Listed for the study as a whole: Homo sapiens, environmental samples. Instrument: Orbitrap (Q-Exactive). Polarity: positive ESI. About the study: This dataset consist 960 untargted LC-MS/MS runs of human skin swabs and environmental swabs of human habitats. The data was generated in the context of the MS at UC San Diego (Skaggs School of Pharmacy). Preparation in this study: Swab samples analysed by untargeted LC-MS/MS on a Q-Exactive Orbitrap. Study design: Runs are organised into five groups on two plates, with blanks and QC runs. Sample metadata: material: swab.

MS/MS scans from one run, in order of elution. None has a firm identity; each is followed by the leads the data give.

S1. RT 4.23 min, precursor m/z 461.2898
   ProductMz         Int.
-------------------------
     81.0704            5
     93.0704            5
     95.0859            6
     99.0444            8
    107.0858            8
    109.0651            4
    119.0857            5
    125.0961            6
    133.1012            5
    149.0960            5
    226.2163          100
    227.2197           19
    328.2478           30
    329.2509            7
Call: Low-mass fragments fit 133.1012 C10H13+, 125.0961 C8H13O+, 107.0858 C8H11+, 99.0444 C5H7O2+, 95.0859 C7H11+, 93.0704 C7H9+, 81.0704 C6H9+. No confident formula. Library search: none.

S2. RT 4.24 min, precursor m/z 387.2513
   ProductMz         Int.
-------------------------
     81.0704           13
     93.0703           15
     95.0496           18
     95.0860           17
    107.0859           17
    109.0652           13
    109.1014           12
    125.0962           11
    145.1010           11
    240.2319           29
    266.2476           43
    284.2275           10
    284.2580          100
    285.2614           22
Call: Ion formula C24H35O4+; adduct and structure open. This scan alone may not settle the call. Some main peaks are unassigned, so the spectrum may be mixed.

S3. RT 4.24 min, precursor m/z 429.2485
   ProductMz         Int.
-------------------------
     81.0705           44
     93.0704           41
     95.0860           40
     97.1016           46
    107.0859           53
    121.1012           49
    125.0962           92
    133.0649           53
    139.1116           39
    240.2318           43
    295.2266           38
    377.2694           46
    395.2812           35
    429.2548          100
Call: Formula candidates: C22H37O8+ (score 0.84, explains 81%); C23H33N4O4+ (score 0.15, explains 90%). If C22H37O8+: assigned ions: 295.2266 C18H31O3+, 139.1116 C9H15O+, 133.0649 C9H9O+, 125.0962 C8H13O+, 121.1012 C9H13+, 107.0859 C8H11+, 97.1016 C7H13+, 95.0860 C7H11+, 93.0704 C7H9+, 81.0705 C6H9+. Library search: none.

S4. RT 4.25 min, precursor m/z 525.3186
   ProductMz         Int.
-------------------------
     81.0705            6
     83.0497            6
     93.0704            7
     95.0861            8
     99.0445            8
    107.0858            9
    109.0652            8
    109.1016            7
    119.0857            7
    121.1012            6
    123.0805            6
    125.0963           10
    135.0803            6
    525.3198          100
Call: Best ion formula, uncertain: C30H46NaO6+. Another ion of the same compound would help confirm this.
Assigned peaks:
- 81.0705: C6H9+
- 83.0497: C5H7O+
- 93.0704: C7H9+
- 95.0861: C7H11+
- 99.0445: C5H7O2+
- 107.0858: C8H11+
- 109.0652: C7H9O+
- 109.1016: C8H13+
- 119.0857: C9H11+
- 121.1012: C9H13+
- 125.0963: C8H13O+
- 525.3198: C30H46NaO6+ precursor

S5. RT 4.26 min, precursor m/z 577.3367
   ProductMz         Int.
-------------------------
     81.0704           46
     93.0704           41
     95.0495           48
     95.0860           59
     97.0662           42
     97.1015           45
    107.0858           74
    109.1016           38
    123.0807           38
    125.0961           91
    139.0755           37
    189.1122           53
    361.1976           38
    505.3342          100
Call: Low-mass fragments fit 125.0961 C8H13O+, 109.1016 C8H13+, 107.0858 C8H11+, 97.1015 C7H13+, 95.0860 C7H11+, 95.0495 C6H7O+, 93.0704 C7H9+, 81.0704 C6H9+. No confident formula. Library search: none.

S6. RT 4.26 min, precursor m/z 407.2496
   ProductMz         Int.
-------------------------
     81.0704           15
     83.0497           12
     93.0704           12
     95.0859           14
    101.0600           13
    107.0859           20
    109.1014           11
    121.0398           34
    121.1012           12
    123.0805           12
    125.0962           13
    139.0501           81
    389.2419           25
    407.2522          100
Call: Low-mass fragments fit 139.0501 C6H7N2O2+, 125.0962 C8H13O+, 121.1012 C9H13+, 109.1014 C8H13+, 107.0859 C8H11+, 101.0600 C5H9O2+, 95.0859 C7H11+, 93.0704 C7H9+, 83.0497 C5H7O+, 81.0704 C6H9+. No confident formula. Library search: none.

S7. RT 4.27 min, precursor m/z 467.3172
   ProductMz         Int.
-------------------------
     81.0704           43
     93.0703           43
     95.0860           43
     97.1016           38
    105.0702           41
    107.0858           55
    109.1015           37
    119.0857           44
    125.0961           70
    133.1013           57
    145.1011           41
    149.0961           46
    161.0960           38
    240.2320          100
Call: Low-mass fragments fit 149.0961 C10H13O+, 145.1011 C11H13+, 133.1013 C10H13+, 125.0961 C8H13O+, 119.0857 C9H11+, 109.1015 C8H13+, 107.0858 C8H11+, 105.0702 C8H9+, 97.1016 C7H13+, 95.0860 C7H11+, 93.0703 C7H9+, 81.0704 C6H9+. No confident formula. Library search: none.

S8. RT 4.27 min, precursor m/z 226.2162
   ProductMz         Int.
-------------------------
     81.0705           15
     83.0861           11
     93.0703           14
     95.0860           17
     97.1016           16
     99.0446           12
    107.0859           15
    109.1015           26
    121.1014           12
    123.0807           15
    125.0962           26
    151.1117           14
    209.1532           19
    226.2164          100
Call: Best ion formula, uncertain: C14H28NO+. This scan alone may not settle the call.
Assigned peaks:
- 81.0705: C6H9+
- 83.0861: C6H11+
- 93.0703: C7H9+
- 95.0860: C7H11+
- 97.1016: C7H13+
- 107.0859: C8H11+
- 109.1015: C8H13+
- 121.1014: C9H13+
- 125.0962: C8H13O+
- 226.2164: C14H28NO+ precursor

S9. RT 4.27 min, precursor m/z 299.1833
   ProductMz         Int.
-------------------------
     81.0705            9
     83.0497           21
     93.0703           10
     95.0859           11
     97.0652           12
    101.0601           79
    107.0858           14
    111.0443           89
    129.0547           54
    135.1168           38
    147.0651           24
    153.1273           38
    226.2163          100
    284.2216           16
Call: Ion formula C16H27O5+; adduct and structure open.
Assigned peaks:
- 81.0705: C6H9+
- 83.0497: C5H7O+
- 93.0703: C7H9+
- 95.0859: C7H11+
- 97.0652: C6H9O+
- 101.0601: C5H9O2+
- 107.0858: C8H11+
- 111.0443: C6H7O2+
- 129.0547: C6H9O3+
- 135.1168: C10H15+
- 147.0651: C6H11O4+
- 153.1273: C10H17O+

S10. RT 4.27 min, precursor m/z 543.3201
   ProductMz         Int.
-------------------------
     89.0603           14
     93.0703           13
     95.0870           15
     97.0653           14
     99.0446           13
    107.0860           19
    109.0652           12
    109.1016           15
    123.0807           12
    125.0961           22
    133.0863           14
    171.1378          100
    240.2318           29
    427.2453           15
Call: Low-mass fragments fit 133.0863 C6H13O3+, 125.0961 C8H13O+, 109.1016 C8H13+, 109.0652 C7H9O+, 107.0860 C8H11+, 99.0446 C5H7O2+, 97.0653 C6H9O+, 93.0703 C7H9+, 89.0603 C4H9O2+. Formula candidates: C27H48N2O7P+ (score 0.12, explains 83%). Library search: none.

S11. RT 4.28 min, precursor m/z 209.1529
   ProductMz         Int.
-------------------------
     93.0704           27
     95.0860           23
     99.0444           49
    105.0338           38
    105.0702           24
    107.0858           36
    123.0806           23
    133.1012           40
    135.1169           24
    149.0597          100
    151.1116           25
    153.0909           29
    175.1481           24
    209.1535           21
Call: C13H21O2+; most likely C13H20O2 as [M+H]+. No structure assigned.
Assigned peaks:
- 93.0704: C7H9+
- 95.0860: C7H11+
- 99.0444: C5H7O2+
- 105.0338: C7H5O+
- 105.0702: C8H9+
- 107.0858: C8H11+
- 133.1012: C10H13+ (C3H8O2 lost)
- 135.1169: C10H15+ (C3H6O2 lost)
- 151.1116: C10H15O+ (C3H6O lost)
- 153.0909: C9H13O2+ (C4H8 lost)
- 209.1535: C13H21O2+ precursor
Candidates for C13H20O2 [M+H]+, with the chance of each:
- 6% CC(=O)C=CC12OC1(C)CCCC2(C)C
- 6% CC1=CC(=O)CC(C)(C)C1C=CC(C)O
- 88% something else

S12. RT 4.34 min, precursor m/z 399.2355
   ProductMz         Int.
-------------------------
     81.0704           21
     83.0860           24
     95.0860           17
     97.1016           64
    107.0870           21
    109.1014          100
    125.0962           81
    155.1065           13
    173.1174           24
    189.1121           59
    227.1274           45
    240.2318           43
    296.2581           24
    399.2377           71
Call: C21H35O7+; most likely C21H34O7 as [M+H]+. No structure assigned.
Assigned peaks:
- 81.0704: C6H9+
- 83.0860: C6H11+
- 95.0860: C7H11+
- 97.1016: C7H13+
- 109.1014: C8H13+
- 125.0962: C8H13O+
- 155.1065: C9H15O2+
- 173.1174: C9H17O3+
- 189.1121: C9H17O4+
- 227.1274: C12H19O4+
- 399.2377: C21H35O7+ precursor

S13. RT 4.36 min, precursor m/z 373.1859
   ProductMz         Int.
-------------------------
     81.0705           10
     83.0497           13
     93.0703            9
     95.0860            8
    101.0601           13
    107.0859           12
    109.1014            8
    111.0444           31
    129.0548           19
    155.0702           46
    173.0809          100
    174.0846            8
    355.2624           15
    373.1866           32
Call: C18H29O8+; most likely C18H28O8 as [M+H]+. No structure assigned.
Assigned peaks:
- 81.0705: C6H9+
- 83.0497: C5H7O+
- 93.0703: C7H9+
- 95.0860: C7H11+
- 101.0601: C5H9O2+
- 107.0859: C8H11+
- 109.1014: C8H13+
- 111.0444: C6H7O2+
- 129.0548: C6H9O3+
- 155.0702: C8H11O3+
- 173.0809: C8H13O4+
- 373.1866: C18H29O8+ precursor
Candidates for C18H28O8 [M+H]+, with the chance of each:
- 12% O=C1CCCCC(=O)OCCOC(=O)CCCCC(=O)OCCCCO1 (in silico)
- 3% O=C1CCCCC(=O)OCCCCOC(=O)CCC(=O)OCCCCO1 (in silico)
- 85% something else

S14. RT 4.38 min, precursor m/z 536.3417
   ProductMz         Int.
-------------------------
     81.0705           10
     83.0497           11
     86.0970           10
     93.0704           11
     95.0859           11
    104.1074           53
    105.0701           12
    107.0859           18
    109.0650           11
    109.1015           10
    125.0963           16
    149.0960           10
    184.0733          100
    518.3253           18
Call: Low-mass fragments fit 125.0963 C8H13O+, 109.1015 C8H13+, 109.0650 C7H9O+, 107.0859 C8H11+, 105.0701 C8H9+, 104.1074 C5H14NO+, 95.0859 C7H11+, 93.0704 C7H9+, 86.0970 C5H12N+, 83.0497 C5H7O+, 81.0705 C6H9+. Commonly read as 104.1074 (choline), though other structures fit. No confident formula. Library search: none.

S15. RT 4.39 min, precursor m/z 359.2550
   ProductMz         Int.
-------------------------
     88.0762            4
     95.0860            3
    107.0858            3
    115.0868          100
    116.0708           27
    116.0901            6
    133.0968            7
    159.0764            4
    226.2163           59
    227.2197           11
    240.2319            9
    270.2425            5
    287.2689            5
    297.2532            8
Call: Low-mass fragments fit 133.0968 C5H13N2O2+, 116.0708 C5H10NO2+, 115.0868 C5H11N2O+. Formula candidates: C18H35N2O5+ (score 0.12, explains 90%). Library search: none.

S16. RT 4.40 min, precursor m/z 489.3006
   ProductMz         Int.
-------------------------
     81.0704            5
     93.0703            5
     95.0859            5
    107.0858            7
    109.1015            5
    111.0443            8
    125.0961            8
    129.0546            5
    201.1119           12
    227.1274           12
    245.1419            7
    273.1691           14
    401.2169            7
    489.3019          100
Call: Low-mass fragments fit 129.0546 C6H9O3+, 125.0961 C8H13O+, 111.0443 C6H7O2+, 109.1015 C8H13+, 107.0858 C8H11+, 95.0859 C7H11+, 93.0703 C7H9+, 81.0704 C6H9+. No confident formula. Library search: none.

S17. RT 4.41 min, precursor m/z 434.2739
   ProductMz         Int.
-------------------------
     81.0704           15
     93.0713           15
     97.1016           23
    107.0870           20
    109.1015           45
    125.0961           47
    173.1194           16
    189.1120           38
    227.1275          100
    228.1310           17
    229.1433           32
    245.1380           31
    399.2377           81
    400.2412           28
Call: C21H40NO8+; most likely C21H36O8 as [M+NH4]+. No structure assigned.
Assigned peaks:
- 81.0704: C6H9+
- 97.1016: C7H13+
- 109.1015: C8H13+
- 125.0961: C8H13O+
- 173.1194: C12H15N+•
- 189.1120: C9H17O4+
- 227.1275: C12H19O4+
- 229.1433: C12H21O4+
- 245.1380: C12H21O5+
- 399.2377: C21H35O7+ (H2O + NH3 lost)

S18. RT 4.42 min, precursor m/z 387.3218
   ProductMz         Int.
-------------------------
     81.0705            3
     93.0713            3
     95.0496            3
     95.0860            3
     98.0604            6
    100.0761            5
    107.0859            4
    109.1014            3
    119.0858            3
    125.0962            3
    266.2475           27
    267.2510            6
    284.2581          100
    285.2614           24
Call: C21H43N2O4+; most likely C21H42N2O4 as [M+H]+. No structure assigned.
Assigned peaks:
- 98.0604: C5H8NO+
- 100.0761: C5H10NO+
- 266.2475: C17H32NO+
- 284.2581: C17H34NO2+
Candidates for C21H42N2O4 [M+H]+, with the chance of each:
- 7% CCCCCCCCCCCC(O)CC(=O)NCCC[N+](C)(C)CC(=O)[O-] (in silico)
- 3% C[N+](C)(CCCNC(=O)CCCCCCCCCCCCCO)CC(=O)[O-] (in silico)
- 90% something else

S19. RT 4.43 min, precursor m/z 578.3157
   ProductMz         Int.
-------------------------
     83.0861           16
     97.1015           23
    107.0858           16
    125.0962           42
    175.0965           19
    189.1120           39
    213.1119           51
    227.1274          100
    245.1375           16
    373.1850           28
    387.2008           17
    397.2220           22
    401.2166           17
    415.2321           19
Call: Best ion formula, uncertain: C27H48NO12+.
Assigned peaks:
- 83.0861: C6H11+
- 97.1015: C7H13+
- 107.0858: C8H11+
- 125.0962: C8H13O+
- 175.0965: C8H15O4+
- 189.1120: C9H17O4+
- 213.1119: C11H17O4+
- 227.1274: C12H19O4+
- 245.1375: C12H21O5+
- 373.1850: C18H29O8+
- 387.2008: C19H31O8+
- 397.2220: C21H33O7+
- 401.2166: C20H33O8+
- 415.2321: C21H35O8+

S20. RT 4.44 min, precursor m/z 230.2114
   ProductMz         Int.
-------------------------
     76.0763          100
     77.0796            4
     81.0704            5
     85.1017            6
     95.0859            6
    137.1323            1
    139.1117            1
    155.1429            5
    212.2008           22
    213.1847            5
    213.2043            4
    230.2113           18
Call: Tentatively N-(2-hydroxypropyl)decanamide, CCCCCCCCCC(=O)NCC(C)O (C13H27NO2, [M+H]+).
Assigned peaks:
- 76.0763: C3H10NO+
- 81.0704: C6H9+
- 85.1017: C6H13+
- 95.0859: C7H11+
- 155.1429: C10H19O+ (C3H9NO lost)
- 212.2008: C13H26NO+ (H2O lost)
- 213.1847: C13H25O2+ (NH3 lost)
- 230.2113: C13H28NO2+ precursor
Candidates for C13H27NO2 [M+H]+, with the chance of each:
- 52% N-(2-hydroxypropyl)decanamide, CCCCCCCCCC(=O)NCC(C)O
- 48% something else

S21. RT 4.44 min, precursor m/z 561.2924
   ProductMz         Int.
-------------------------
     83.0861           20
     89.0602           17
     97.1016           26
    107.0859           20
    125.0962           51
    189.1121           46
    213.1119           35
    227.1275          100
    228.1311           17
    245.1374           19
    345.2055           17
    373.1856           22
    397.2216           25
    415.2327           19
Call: Best ion formula, uncertain: C27H45O12+.
Assigned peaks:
- 83.0861: C6H11+
- 89.0602: C4H9O2+
- 97.1016: C7H13+
- 107.0859: C8H11+
- 125.0962: C8H13O+
- 189.1121: C9H17O4+
- 213.1119: C11H17O4+
- 227.1275: C12H19O4+
- 373.1856: C18H29O8+
- 397.2216: C21H33O7+
- 415.2327: C21H35O8+

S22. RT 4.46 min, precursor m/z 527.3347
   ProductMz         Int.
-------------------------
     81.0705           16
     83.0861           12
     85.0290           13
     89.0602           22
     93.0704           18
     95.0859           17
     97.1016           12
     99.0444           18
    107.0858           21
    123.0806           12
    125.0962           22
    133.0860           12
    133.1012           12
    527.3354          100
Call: C30H48NaO6+; most likely C30H48O6 as [M+Na]+. No structure assigned. This scan alone may not settle the call.
Assigned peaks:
- 81.0705: C6H9+
- 83.0861: C6H11+
- 85.0290: C4H5O2+
- 93.0704: C7H9+
- 95.0859: C7H11+
- 97.1016: C7H13+
- 99.0444: C5H7O2+
- 107.0858: C8H11+
- 125.0962: C8H13O+
- 133.1012: C10H13+
- 527.3354: C30H48NaO6+ precursor

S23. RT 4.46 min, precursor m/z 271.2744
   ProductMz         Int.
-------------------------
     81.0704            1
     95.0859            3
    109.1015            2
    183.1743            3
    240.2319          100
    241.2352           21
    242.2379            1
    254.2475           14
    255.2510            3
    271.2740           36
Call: [M+H]+ of C16H34N2O; a weak lead is N-[3-(methylamino)propyl]dodecanamide, CCCCCCCCCCCC(=O)NCCCNC or something close to it.
Assigned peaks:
- 240.2319: C15H30NO+ (CH5N lost)
- 254.2475: C16H32NO+ (NH3 lost)
- 271.2740: C16H35N2O+ precursor
Candidates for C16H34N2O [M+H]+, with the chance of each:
- 66% N-[3-(methylamino)propyl]dodecanamide, CCCCCCCCCCCC(=O)NCCCNC
- 34% something else

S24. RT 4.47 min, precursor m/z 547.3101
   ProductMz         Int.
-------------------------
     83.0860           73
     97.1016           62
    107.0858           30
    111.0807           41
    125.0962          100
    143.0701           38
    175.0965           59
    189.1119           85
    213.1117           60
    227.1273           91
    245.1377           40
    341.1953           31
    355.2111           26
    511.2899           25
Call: Best ion formula, uncertain: C27H47O11+.
Assigned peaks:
- 83.0860: C6H11+
- 97.1016: C7H13+
- 107.0858: C8H11+
- 111.0807: C7H11O+
- 125.0962: C8H13O+
- 143.0701: C7H11O3+
- 175.0965: C8H15O4+
- 189.1119: C9H17O4+
- 213.1117: C11H17O4+
- 227.1273: C12H19O4+
- 245.1377: C12H21O5+
- 341.1953: C18H29O6+
- 355.2111: C19H31O6+
- 511.2899: C27H43O9+ (2 H2O lost)

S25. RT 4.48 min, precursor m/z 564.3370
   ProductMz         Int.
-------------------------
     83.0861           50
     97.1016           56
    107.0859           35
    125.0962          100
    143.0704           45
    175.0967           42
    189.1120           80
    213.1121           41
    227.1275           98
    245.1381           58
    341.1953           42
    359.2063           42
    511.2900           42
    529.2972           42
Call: Best ion formula, uncertain: C27H50NO11+.
Assigned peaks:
- 83.0861: C6H11+
- 97.1016: C7H13+
- 107.0859: C8H11+
- 125.0962: C8H13O+
- 143.0704: C7H11O3+
- 175.0967: C8H15O4+
- 189.1120: C9H17O4+
- 213.1121: C11H17O4+
- 227.1275: C12H19O4+
- 245.1381: C12H21O5+
- 341.1953: C18H29O6+
- 359.2063: C18H31O7+
- 511.2900: C27H43O9+ (2 H2O + NH3 lost)

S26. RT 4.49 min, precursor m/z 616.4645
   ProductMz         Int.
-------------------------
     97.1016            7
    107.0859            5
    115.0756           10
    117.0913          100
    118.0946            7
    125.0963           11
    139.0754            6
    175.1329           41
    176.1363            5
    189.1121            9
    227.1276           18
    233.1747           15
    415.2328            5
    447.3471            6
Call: Tentatively PPG (10), CC(O)COC(C)COC(C)COC(C)COC(C)COC(C)COC(C)COC(C)COC(C)COC(C)CO (C30H62O11, [M+NH4]+).
Assigned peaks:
- 97.1016: C7H13+
- 107.0859: C8H11+
- 115.0756: C6H11O2+
- 117.0913: C6H13O2+
- 125.0963: C8H13O+
- 139.0754: C8H11O2+
- 175.1329: C9H19O3+
- 189.1121: C9H17O4+
- 227.1276: C12H19O4+
- 233.1747: C12H25O4+
Candidates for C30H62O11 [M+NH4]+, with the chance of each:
- 67% PPG (10), CC(O)COC(C)COC(C)COC(C)COC(C)COC(C)COC(C)COC(C)COC(C)COC(C)CO
- 7% CC(O)COC(C)COC(C)COC(C)COC(C)COCC(C)OCC(C)OCC(C)OCC(C)OCC(C)O
- 26% something else

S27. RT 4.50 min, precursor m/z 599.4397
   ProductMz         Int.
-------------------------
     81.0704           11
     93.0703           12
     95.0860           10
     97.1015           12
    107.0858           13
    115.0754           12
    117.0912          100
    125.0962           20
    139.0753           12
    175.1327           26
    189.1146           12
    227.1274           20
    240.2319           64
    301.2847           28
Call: Likely PPG (10), CC(O)COC(C)COC(C)COC(C)COC(C)COC(C)COC(C)COC(C)COC(C)COC(C)CO or a close isomer (C30H62O11, [M+H]+). This scan alone may not settle the call.
Assigned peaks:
- 81.0704: C6H9+
- 93.0703: C7H9+
- 95.0860: C7H11+
- 97.1015: C7H13+
- 107.0858: C8H11+
- 115.0754: C6H11O2+
- 117.0912: C6H13O2+
- 125.0962: C8H13O+
- 139.0753: C8H11O2+
- 175.1327: C9H19O3+
- 227.1274: C12H19O4+
Candidates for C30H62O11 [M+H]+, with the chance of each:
- 37% PPG (10), CC(O)COC(C)COC(C)COC(C)COC(C)COC(C)COC(C)COC(C)COC(C)COC(C)CO
- 6% CC(O)COC(C)COC(C)COC(C)COC(C)COCC(C)OCC(C)OCC(C)OCC(C)OCC(C)O
- 57% something else

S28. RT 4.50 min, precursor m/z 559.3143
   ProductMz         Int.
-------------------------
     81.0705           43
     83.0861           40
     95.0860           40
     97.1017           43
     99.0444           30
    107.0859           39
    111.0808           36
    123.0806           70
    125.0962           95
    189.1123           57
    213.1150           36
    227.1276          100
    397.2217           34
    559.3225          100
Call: Low-mass fragments fit 125.0962 C8H13O+, 111.0808 C7H11O+, 107.0859 C8H11+, 99.0444 C5H7O2+, 97.1017 C7H13+, 95.0860 C7H11+, 83.0861 C6H11+, 81.0705 C6H9+. Formula candidates: C27H48N2O8P+ (score 0.09, explains 100%). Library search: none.

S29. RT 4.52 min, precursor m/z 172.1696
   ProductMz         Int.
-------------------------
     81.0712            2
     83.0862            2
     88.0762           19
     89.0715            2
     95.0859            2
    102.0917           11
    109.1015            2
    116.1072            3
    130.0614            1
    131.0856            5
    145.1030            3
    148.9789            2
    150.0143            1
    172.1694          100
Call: C10H22NO+; most likely C10H21NO as [M+H]+. No structure assigned. This scan alone may not settle the call.
Assigned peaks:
- 83.0862: C6H11+ (C4H11NO lost)
- 88.0762: C4H10NO+ (C6H12 lost)
- 95.0859: C7H11+ (C3H11NO lost)
- 102.0917: C5H12NO+ (C5H10 lost)
- 109.1015: C8H13+ (C2H9NO lost)
- 116.1072: C6H14NO+ (C4H8 lost)
- 172.1694: C10H22NO+ precursor
